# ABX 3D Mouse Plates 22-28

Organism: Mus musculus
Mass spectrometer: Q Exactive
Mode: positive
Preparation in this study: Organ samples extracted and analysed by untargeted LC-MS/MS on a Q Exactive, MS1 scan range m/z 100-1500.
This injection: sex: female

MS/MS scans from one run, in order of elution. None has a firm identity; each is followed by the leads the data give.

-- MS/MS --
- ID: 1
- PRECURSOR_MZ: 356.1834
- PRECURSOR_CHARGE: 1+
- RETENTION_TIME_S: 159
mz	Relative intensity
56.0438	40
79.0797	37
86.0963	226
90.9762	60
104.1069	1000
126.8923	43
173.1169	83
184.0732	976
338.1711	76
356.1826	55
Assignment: Probably LPC 6:0, C14H30NO7P, as [M+H]+.
Assigned peaks: 356.1826 = precursor; 338.1711 = C14H29NO6P+ (loss of H2O); 184.0732 = C5H15NO4P+; 173.1169 = C9H17O3+; 104.1069 = C5H14NO+; 86.0963 = C5H12N+

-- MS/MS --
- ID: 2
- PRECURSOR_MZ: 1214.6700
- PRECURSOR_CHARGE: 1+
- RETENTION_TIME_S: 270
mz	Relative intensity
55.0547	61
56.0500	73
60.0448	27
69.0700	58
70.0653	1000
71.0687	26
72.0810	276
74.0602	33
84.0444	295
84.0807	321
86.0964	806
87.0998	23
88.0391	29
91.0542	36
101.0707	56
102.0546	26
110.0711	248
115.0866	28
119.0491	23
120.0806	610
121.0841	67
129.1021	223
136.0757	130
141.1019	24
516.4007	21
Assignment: Low-mass fragments fit 136.0757 C8H10NO+, 129.1021 C6H13N2O+, 120.0806 C8H10N+, 110.0711 C5H8N3+, 101.0707 C4H9N2O+, 86.0964 C5H12N+, 84.0807 C5H10N+, 84.0444 C4H6NO+, 72.0810 C4H10N+, 70.0653 C4H8N+, 69.0700 C5H9+, 56.0500 C3H6N+, 55.0547 C4H7+.

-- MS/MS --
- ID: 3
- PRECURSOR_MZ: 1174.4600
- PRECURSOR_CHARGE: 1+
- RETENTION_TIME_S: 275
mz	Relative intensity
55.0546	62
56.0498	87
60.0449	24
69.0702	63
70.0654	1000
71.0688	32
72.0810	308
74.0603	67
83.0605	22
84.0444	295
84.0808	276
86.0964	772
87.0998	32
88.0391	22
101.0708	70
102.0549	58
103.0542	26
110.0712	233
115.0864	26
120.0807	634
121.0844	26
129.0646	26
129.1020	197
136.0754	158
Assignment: Low-mass fragments fit 136.0754 C8H10NO+, 129.1020 C6H13N2O+, 120.0807 C8H10N+, 110.0712 C5H8N3+, 102.0549 C4H8NO2+, 101.0708 C4H9N2O+, 86.0964 C5H12N+, 84.0808 C5H10N+, 84.0444 C4H6NO+, 74.0603 C3H8NO+, 72.0810 C4H10N+, 70.0654 C4H8N+, 69.0702 C5H9+, 56.0498 C3H6N+, 55.0546 C4H7+.
